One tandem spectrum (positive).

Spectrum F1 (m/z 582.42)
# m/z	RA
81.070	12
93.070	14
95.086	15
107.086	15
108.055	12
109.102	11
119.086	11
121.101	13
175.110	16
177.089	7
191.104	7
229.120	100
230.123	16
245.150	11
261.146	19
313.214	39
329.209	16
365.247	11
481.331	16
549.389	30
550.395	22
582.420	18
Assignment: By mass alone: 119.086 C9H11+, 109.102 C8H13+, 107.086 C8H11+, 95.086 C7H11+, 93.070 C7H9+, 81.070 C6H9+. Observed at 7.5 min.

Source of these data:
Sample origin: Euphorbiaceae
MS platform: Q-Exactive Plus
Preparation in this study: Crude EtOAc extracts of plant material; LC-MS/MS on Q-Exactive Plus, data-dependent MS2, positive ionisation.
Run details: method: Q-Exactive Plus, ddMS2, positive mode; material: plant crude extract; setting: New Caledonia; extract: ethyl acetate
Data set: New Caledonian Euphorbiaceae part2
Repository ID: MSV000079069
